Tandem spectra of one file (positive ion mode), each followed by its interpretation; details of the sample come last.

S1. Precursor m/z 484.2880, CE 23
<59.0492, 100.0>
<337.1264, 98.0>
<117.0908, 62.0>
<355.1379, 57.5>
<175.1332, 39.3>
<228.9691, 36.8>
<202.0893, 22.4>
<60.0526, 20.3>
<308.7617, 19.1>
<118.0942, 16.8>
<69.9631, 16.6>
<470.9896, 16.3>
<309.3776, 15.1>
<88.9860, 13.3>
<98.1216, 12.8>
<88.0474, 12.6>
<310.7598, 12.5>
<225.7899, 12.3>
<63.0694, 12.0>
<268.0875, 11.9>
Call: Unknown. The spectrum may be mixed. RT = 2.0 min

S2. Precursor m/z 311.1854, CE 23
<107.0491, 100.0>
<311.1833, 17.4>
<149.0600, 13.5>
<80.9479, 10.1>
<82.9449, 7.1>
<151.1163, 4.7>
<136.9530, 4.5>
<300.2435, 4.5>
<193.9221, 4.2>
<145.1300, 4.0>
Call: Best ion formula, uncertain: C17H27O5+. Another ion of the same compound would help confirm this. Estimated probability 0.67. The spectrum may be mixed. RT = 2.1 min.
Annotated peaks: 311.1833 C17H27O5+ precursor | 149.0600 C9H9O2+ | 107.0491 C7H7O+

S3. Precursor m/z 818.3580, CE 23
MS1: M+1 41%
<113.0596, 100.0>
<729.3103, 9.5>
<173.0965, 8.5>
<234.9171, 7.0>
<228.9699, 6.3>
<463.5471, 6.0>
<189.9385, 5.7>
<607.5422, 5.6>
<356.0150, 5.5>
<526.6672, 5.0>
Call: Best ion formula, uncertain: C41H56NO16+. Estimated probability 0.57. RT = 2.0 min.
Annotated peaks: 729.3103 C38H49O14+ | 173.0965 C12H13O+ | 113.0596 C6H9O2+

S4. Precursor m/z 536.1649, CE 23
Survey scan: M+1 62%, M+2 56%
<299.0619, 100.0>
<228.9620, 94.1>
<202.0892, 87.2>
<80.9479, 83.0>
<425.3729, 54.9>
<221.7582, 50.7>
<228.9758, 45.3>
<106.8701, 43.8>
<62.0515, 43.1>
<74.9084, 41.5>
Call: Likely siloxane background ion. This scan alone may not settle the call. Estimated probability 0.93. RT = 2.0 min

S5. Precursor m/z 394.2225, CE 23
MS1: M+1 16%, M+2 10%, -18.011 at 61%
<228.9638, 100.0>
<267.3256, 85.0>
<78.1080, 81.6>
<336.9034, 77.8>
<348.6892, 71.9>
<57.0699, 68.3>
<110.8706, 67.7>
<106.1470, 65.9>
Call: Best ion formula, uncertain: C21H32NO6+. Another ion of the same compound would help confirm this. Some main peaks are unassigned, so the spectrum may be mixed. RT = 2.1 min

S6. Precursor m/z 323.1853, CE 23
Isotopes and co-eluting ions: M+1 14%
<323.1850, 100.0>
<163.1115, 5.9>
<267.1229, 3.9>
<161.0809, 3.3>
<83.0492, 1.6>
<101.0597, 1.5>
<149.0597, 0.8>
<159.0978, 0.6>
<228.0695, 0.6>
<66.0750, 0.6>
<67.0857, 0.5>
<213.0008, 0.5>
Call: Best ion formula, uncertain: C18H27O5+. Estimated probability 0.81. RT = 2.0 min.
Annotated peaks: 323.1850 C18H27O5+ precursor | 267.1229 C14H19O5+ | 163.1115 C11H15O+ | 161.0809 C7H13O4+ | 149.0597 C9H9O2+ | 101.0597 C5H9O2+ | 83.0492 C5H7O+

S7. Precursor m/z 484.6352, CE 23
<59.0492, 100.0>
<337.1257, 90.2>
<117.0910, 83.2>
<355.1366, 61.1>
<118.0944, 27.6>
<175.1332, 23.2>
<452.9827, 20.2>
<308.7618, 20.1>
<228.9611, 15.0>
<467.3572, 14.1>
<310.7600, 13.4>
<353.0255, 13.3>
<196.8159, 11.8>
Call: No annotation. The spectrum may be mixed. RT = 2.1 min

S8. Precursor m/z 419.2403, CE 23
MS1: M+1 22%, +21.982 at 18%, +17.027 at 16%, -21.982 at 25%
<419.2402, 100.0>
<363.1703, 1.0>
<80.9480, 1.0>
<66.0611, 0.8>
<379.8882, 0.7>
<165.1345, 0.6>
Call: Best ion formula, uncertain: C22H36NaO6+. Another ion of the same compound would help confirm this. RT = 2.2 min

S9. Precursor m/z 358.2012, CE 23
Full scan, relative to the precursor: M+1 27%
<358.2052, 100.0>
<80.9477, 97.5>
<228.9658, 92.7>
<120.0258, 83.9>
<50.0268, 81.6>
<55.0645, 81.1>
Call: Best ion formula, uncertain: C21H28NO4+. This scan alone may not settle the call. RT = 2.1 min

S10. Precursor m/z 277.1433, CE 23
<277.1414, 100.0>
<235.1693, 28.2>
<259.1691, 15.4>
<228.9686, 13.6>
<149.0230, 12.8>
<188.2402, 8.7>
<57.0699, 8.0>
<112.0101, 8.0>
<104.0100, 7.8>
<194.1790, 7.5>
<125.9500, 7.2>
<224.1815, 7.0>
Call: Best ion formula, uncertain: C16H21O4+. The call may need more than this one scan. The spectrum may be mixed. RT = 2.1 min

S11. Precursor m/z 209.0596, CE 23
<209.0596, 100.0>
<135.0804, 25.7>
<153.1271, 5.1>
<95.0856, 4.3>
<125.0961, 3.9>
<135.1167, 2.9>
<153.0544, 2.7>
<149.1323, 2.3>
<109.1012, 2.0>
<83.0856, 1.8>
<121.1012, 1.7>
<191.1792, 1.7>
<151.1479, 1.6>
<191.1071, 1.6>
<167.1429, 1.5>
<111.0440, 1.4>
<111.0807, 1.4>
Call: No confident match or formula. The spectrum may be mixed. RT = 2.1 min

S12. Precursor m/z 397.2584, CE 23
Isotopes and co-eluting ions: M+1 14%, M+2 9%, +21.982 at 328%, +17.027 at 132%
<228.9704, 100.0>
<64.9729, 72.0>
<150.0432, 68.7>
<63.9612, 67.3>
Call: Best ion formula, uncertain: C22H37O6+. This scan alone may not settle the call. Some main peaks are unassigned, so the spectrum may be mixed. RT = 2.0 min

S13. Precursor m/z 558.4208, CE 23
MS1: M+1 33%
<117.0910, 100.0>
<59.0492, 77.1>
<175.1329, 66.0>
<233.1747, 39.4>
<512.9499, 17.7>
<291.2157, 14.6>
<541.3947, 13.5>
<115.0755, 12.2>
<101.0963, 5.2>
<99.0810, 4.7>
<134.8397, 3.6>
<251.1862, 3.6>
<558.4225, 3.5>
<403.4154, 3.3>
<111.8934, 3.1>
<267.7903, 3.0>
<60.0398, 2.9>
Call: [M+NH4]+ of C27H56O10, probably PPG (9), CC(O)COC(C)COC(C)COC(C)COC(C)COC(C)COC(C)COC(C)COC(C)CO. Estimated probability 0.87. RT = 2.1 min.
Annotated peaks: 558.4225 C27H60NO10+ precursor | 541.3947 C27H57O10+ | 291.2157 C15H31O5+ | 233.1747 C12H25O4+ | 175.1329 C9H19O3+ | 117.0910 C6H13O2+ | 115.0755 C6H11O2+ | 101.0963 C6H13O+ | 99.0810 C6H11O+ | 59.0492 C3H7O+
Ranked candidates for C27H56O10 [M+NH4]+: PPG (9), CC(O)COC(C)COC(C)COC(C)COC(C)COC(C)COC(C)COC(C)COC(C)CO, p=0.87 | not listed, p=0.13

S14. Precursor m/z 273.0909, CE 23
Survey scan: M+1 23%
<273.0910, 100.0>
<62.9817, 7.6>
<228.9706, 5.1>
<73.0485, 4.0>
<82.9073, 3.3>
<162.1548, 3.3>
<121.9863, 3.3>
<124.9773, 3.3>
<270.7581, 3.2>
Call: Best ion formula, uncertain: C19H13O2+. This scan alone may not settle the call. RT = 2.1 min

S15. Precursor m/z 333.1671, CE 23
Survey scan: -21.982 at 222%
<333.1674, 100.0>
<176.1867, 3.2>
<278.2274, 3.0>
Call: Best ion formula, uncertain: C17H26NaO5+. This scan alone may not settle the call. RT = 2.1 min

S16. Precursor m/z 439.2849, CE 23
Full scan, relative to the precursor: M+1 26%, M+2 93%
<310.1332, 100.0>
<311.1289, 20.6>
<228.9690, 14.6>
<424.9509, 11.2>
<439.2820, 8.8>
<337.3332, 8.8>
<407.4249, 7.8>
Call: Tentative formulas, best first: C29H35N4+, score 0.11. RT = 2.0 min

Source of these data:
Organism: Homo sapiens
MS platform: Thermo Orbitrap Exploris 240
Preparation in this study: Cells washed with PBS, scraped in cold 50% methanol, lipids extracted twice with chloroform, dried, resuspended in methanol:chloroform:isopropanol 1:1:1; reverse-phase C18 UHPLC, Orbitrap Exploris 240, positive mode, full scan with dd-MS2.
This injection: strain: HFF-hTERT fibroblasts; treatment: mock infection; time: 24 hours post infection; material: cultured fibroblast cells; infection status: Uninfected
Project: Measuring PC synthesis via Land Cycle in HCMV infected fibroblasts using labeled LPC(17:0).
